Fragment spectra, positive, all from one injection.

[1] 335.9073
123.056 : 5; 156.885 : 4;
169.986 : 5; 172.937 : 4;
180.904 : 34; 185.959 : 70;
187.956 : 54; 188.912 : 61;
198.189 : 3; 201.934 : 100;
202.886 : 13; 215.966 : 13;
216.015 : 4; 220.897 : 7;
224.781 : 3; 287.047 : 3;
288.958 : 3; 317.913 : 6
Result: Reads as inorganic or metal-containing ion. Elutes at 16 s.

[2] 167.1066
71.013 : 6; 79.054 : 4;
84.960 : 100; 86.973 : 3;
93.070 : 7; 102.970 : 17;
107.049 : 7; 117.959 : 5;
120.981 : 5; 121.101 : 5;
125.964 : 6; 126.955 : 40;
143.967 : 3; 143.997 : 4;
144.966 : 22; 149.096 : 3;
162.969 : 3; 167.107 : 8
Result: Tentative composition C10H15O2+. This ion alone may not settle the call. Much of the strong signal is not assigned to this ion. Elutes at 203 s.

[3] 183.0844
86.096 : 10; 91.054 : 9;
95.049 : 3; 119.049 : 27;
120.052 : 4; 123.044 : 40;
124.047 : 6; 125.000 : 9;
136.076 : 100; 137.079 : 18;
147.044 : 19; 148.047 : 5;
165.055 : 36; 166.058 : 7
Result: Likely Tyrosine, NC(Cc1ccc(O)cc1)C(=O)O (C9H11NO3, [M+H]+). Class: Carboxylic acids and derivatives. The selected precursor is its M+1 isotope peak. Elutes at 22 s.

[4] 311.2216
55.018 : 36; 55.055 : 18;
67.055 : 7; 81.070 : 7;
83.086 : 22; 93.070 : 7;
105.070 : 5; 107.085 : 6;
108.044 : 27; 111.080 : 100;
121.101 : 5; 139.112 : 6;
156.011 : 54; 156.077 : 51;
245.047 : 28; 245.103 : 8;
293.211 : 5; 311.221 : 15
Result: Tentative composition C18H31O4+. Elutes at 248 s.

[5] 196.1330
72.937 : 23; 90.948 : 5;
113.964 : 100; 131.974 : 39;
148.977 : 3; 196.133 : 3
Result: Tentative composition C11H18NO2+. Much of the strong signal is not assigned to this ion. Elutes at 218 s.

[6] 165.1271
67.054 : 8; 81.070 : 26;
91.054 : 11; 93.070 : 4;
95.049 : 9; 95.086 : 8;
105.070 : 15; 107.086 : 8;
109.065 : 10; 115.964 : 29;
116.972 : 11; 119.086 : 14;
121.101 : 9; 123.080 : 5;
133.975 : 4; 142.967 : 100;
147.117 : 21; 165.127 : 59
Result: Neutral losses: H2O to 147.117, C2H6O to 119.086. Ion formula C11H17O+; adduct and structure open. Elutes at 216 s.

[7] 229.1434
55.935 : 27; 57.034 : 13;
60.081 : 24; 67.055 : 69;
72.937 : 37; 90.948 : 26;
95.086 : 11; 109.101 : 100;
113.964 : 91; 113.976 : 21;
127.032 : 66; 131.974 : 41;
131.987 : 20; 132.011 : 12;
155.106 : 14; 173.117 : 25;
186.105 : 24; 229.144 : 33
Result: Ion formula C12H21O4+; adduct and structure open. A better scan would help confirm this. Much of the strong signal is not assigned to this ion. Elutes at 212 s.

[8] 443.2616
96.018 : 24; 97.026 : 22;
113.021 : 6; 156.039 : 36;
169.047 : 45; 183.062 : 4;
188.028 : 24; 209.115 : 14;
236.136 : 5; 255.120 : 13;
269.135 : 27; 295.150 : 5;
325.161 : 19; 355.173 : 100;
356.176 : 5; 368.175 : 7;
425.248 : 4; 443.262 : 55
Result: Ranked ion formulas (unconfirmed): C21H40NaO8+, score 0.24. Elutes at 262 s.

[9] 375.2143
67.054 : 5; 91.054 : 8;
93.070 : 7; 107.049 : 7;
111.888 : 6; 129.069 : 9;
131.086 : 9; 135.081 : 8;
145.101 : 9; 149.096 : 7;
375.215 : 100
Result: C20H32NaO5+; most likely C20H32O5 as [M+Na]+. No structure assigned. Elutes at 269 s.
Candidates for C20H32O5 [M+Na]+, with the chance of each: PGI2, CCCCCC(O)C=CC1C(O)CC2OC(=CCCCC(=O)O)CC21, p=0.30; Thromboxane A2, CCCCCC(O)C=CC1OC2CC(O2)C1CC=CCCCC(=O)O, p=0.08; 5-acetyl-6-formyl-9-hydroxyheptadeca-7,11-dienoic acid, CCCCCC=CCC(O)C=CC(C=O)C(CCCC(=O)O)C(C)=O, p=0.05; 9-acetyl-8-formyl-5-hydroxyheptadeca-6,11-dienoic acid, CCCCCC=CCC(C(C)=O)C(C=O)C=CC(O)CCCC(=O)O, p=0.04; other, p=0.53

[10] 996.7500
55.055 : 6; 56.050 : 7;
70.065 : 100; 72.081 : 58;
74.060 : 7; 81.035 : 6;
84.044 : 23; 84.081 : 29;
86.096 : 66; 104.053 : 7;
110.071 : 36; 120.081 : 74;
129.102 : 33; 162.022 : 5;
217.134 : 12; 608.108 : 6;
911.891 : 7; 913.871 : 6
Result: Fragments with one fitting formula: 129.102 C6H13N2O+, 120.081 C8H10N+, 110.071 C5H8N3+, 86.096 C5H12N+, 84.081 C5H10N+, 84.044 C4H6NO+, 72.081 C4H10N+, 70.065 C4H8N+. Elutes at 271 s.

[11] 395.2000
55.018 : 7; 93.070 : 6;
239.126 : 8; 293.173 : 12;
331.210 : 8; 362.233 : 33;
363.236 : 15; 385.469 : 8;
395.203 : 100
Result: Fragments with one fitting formula: 93.070 C7H9+, 55.018 C3H3O+. Elutes at 266 s.

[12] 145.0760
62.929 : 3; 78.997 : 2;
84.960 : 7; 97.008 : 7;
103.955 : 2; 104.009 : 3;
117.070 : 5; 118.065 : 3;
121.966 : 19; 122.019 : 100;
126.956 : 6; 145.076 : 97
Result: Tentative composition C9H9N2+. The call may need more than this one scan. Much of the strong signal is not assigned to this ion. Elutes at 151 s.

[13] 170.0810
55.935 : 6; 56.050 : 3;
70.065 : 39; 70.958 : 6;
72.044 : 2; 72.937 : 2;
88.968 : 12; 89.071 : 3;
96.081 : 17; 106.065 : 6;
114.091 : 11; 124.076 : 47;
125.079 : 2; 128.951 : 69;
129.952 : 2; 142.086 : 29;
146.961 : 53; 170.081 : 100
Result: Neutral losses: CO to 142.086, CH2O2 to 124.076, C2H2O3 to 96.081. Tentative composition C8H12NO3+. Elutes at 33 s.

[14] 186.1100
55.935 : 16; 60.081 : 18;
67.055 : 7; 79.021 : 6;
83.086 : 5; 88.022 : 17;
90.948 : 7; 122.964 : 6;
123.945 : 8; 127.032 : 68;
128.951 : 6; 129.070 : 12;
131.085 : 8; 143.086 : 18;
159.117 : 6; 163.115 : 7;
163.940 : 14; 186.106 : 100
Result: Fragments with one fitting formula: 60.081 C3H10N+. Elutes at 252 s.

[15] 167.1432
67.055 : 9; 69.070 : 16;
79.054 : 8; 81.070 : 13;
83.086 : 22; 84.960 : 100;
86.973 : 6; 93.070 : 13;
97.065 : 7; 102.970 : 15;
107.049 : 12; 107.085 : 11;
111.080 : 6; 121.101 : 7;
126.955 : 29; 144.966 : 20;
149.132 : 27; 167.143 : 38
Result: Neutral losses: H2O to 149.132. Ion formula C11H19O+; adduct and structure open. Much of the strong signal is not assigned to this ion. Elutes at 263 s.

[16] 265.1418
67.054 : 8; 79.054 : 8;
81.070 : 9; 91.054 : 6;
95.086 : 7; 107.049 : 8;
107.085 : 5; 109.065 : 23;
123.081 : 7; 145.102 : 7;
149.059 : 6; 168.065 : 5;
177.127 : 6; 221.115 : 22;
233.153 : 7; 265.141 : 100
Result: Fragments with one fitting formula: 145.102 C11H13+, 109.065 C7H9O+, 107.049 C7H7O+, 95.086 C7H11+, 91.054 C7H7+, 81.070 C6H9+, 79.054 C6H7+, 67.054 C5H7+. Elutes at 258 s.

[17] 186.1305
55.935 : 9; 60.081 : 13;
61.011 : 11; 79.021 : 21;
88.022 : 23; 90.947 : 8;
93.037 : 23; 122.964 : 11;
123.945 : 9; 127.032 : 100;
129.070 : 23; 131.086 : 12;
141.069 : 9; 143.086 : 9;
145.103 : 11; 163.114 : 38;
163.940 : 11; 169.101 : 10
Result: Fragments with one fitting formula: 60.081 C3H10N+. Elutes at 248 s.

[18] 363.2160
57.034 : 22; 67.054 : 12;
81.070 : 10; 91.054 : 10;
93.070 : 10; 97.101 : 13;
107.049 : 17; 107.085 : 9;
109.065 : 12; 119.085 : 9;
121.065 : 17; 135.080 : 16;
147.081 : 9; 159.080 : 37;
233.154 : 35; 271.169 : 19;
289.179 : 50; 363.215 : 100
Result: Tentative composition C21H31O5+. Elutes at 268 s.

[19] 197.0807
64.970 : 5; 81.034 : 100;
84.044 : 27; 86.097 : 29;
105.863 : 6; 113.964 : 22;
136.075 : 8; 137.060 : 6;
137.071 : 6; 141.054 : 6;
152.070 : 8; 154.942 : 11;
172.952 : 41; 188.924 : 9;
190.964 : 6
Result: Fragments with one fitting formula: 152.070 C8H10NO2+, 137.071 C7H9N2O+, 136.075 C8H10NO+, 81.034 C5H5O+. Elutes at 35 s.

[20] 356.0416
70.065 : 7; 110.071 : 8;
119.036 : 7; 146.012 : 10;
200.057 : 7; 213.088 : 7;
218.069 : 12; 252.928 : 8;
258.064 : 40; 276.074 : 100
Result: Neutral losses: H3PO4 to 258.064. Fragments with one fitting formula: 110.071 C5H8N3+, 70.065 C4H8N+. Elutes at 32 s.

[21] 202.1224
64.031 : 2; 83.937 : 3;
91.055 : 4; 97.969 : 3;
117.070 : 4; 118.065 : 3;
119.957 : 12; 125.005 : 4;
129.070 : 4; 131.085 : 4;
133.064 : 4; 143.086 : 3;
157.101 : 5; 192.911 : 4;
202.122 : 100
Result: Neutral losses: CH3NO to 157.101. Ion formula C13H16NO+; adduct and structure open. Elutes at 243 s.

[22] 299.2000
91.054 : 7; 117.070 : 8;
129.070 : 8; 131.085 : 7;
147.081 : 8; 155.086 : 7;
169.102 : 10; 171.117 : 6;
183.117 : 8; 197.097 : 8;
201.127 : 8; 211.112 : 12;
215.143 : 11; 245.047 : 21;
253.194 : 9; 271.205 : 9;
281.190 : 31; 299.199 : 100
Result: Neutral losses: H2O to 281.190, CO to 271.205, CH2O2 to 253.194. Tentatively 15-deoxy-PGJ2, CCCCCC=CC=C1C(=O)C=CC1CC=CCCCC(=O)O (C20H28O3, [M+H-H2O]+). Elutes at 267 s.
Candidates for C20H28O3 [M+H-H2O]+, with the chance of each: 15-deoxy-PGJ2, CCCCCC=CC=C1C(=O)C=CC1CC=CCCCC(=O)O, p=0.68; 8-deoxy-J2-IsoP, CCCCCC1C(=O)C=CC1=CC=CCC=CCCCC(=O)O, p=0.18; CCCCCC=CCC1C=CC(=O)C1=CC=CCCCC(=O)O, p=0.08; other, p=0.06

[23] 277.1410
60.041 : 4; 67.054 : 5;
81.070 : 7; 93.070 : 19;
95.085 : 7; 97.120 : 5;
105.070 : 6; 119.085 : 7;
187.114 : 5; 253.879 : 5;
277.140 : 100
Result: Tentative composition C14H22NaO4+. This ion alone may not settle the call. Elutes at 240 s.

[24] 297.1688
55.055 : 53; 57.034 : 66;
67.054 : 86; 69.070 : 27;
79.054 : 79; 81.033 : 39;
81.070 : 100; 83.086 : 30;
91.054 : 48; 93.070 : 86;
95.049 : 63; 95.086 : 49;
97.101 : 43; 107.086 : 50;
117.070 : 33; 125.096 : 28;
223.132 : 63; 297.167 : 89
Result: Fragments with one fitting formula: 107.086 C8H11+, 95.049 C6H7O+, 93.070 C7H9+, 81.070 C6H9+, 79.054 C6H7+, 67.054 C5H7+, 57.034 C3H5O+, 55.055 C4H7+. Ranked ion formulas (unconfirmed): C16H25O5+, score 0.84. Elutes at 234 s.

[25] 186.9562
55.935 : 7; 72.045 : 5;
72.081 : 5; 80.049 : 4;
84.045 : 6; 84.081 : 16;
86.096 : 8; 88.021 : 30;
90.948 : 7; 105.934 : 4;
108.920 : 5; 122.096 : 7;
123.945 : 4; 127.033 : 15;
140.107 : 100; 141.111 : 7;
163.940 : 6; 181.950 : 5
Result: Unassigned. Elutes at 156 s.

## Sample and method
Species: Mus musculus
MS platform: Q Exactive
Method: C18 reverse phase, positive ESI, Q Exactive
Sex: female
Material: kidney
Extract: methanol-water (1:1)
Study: ABX 3D Mouse Plates 17-21
